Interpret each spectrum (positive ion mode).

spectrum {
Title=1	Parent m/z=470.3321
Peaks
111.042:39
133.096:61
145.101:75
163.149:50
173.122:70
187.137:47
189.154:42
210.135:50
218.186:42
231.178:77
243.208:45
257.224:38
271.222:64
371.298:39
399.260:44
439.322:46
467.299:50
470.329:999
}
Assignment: Tentative composition C22H48NO9+. Another ion of the same compound would help confirm this. Retention 6.2 min.

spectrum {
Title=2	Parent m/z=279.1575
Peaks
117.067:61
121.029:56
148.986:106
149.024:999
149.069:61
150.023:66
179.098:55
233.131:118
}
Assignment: Ion C16H23O4+, likely [M+H]+ of C16H22O4; structure open. Class: Benzene and substituted derivatives. This scan alone may not settle the call. Retention 8.2 min.
Peaks:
149.024 C8H5O3+
121.029 C7H5O2+
Possible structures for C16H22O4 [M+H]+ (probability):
Dibutyl phthalate, CCCCOC(=O)c1ccccc1C(=O)OCCCC 30%
Diisobutyl phthalate, CC(C)COC(=O)c1ccccc1C(=O)OCC(C)C 13%
MEHP, CCCCC(CC)COC(=O)c1ccccc1C(=O)O 3%
not listed 54%

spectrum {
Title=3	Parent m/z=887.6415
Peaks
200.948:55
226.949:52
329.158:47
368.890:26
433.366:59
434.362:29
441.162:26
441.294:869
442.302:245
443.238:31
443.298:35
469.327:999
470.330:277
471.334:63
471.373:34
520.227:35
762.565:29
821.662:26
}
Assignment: Tentative composition C54H88NaO8+. Another ion of the same compound would help confirm this. Retention 8.7 min.
Peaks:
441.294 C26H42NaO4+

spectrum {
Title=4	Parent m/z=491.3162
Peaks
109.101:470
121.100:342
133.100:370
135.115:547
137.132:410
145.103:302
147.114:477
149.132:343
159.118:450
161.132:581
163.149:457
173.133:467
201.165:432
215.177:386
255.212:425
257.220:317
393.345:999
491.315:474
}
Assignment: Tentative composition C30H44NaO4+. Another ion of the same compound would help confirm this. Retention 5.9 min.
Peaks:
491.315 C30H44NaO4+ (precursor)
255.212 C19H27+
201.165 C15H21+
173.133 C13H17+
163.149 C12H19+
161.132 C12H17+
159.118 C12H15+
149.132 C11H17+
137.132 C10H17+
109.101 C8H13+

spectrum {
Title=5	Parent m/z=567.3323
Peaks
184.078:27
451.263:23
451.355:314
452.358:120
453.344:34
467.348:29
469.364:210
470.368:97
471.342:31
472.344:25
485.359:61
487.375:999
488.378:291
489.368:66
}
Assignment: Tentative composition C29H52NaO7S+. Class: Steroids and steroid derivatives. Retention 5.9 min.
Peaks:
487.375 C29H52NaO4+
485.359 C29H50NaO4+
469.364 C29H50NaO3+
451.355 C26H52NaO2S+

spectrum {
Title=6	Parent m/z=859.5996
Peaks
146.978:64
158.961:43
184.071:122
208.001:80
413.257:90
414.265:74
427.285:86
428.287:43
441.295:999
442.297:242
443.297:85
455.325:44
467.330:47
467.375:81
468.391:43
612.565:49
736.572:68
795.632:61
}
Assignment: Composition C52H84NaO8+; not identified further. This scan alone may not settle the call. Retention 8.5 min.
Peaks:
467.375 C28H51O5+
455.325 C31H44NaO+

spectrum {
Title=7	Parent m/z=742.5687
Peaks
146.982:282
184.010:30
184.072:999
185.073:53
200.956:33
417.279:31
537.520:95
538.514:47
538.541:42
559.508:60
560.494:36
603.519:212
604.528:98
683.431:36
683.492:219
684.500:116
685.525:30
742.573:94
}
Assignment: Probably PC O-34:3, C42H80NO7P, as [M+H]+. Retention 7.5 min.
Peaks:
742.573 C42H81NO7P+ (precursor)
684.500 C38H71NO7P+
604.528 C38H70NO4+
559.508 C37H67O3+
537.520 C35H69O3+
184.072 C5H15NO4P+

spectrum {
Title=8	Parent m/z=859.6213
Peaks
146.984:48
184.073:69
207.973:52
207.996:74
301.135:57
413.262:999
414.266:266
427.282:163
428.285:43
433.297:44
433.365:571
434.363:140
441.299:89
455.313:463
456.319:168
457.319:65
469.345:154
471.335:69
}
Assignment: Tentative composition C46H88N2O10P+. Another ion of the same compound would help confirm this. Retention 8.6 min.
Peaks:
434.363 C27H48NO3+
184.073 C5H15NO4P+
146.984 C4H4O4P+

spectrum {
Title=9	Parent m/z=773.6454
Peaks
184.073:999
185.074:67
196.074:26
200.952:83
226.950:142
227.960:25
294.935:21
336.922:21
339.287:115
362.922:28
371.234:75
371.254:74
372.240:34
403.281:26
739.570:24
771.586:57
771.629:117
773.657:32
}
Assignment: A weak lead: SM 39:1;O2, C44H89N2O6P, [M+H]+. Retention 9.0 min.
Peaks:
773.657 C44H90N2O6P+ (precursor)
339.287 C21H39O3+
184.073 C5H15NO4P+

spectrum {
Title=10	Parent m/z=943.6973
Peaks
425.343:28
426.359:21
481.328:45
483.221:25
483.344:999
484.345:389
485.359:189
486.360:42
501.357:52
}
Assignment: Tentative composition C58H96NaO8+. Another ion of the same compound would help confirm this. Retention 6.5 min.

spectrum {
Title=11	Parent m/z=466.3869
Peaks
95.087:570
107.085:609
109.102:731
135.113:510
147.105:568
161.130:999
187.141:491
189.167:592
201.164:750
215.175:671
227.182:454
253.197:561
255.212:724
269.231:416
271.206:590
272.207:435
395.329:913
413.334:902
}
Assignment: Tentative composition C28H52NO4+. Some main peaks are unassigned, so the spectrum may be mixed. Retention 6.0 min.

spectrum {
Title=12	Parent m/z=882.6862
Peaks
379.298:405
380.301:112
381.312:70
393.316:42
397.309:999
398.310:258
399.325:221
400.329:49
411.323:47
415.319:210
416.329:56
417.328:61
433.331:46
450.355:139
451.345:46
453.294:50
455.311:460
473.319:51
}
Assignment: Ion C54H92NO8+, likely [2M+NH4]+ of C27H44O4; structure open. Class: Steroids and steroid derivatives. Another ion of the same compound would help confirm this. Retention 6.1 min.
Peaks:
473.319 C36H41+
455.311 C29H43O4+
450.355 C27H48NO4+
433.331 C27H45O4+
416.329 C30H42N+
415.319 C27H43O3+
411.323 C28H43O2+
399.325 C27H43O2+
397.309 C27H41O2+
393.316 C28H41O+
381.312 C27H41O+
379.298 C27H39O+

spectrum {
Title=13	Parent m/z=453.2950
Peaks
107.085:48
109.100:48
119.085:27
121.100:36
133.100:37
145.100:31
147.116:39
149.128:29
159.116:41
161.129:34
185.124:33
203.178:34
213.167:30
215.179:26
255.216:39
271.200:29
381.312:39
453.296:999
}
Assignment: Tentative composition C27H42NaO4+. Another ion of the same compound would help confirm this. Retention 5.8 min.
Peaks:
453.296 C27H42NaO4+ (precursor)
271.200 C17H28NaO+
159.116 C12H15+
147.116 C11H15+
119.085 C9H11+
109.100 C8H13+
107.085 C8H11+

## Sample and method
Source given for the study: animalia
Mass spectrometer: maXis
Preparation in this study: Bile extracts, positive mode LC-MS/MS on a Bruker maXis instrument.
Method: positive mode LC-MS/MS, maXis
Material: bile
Title: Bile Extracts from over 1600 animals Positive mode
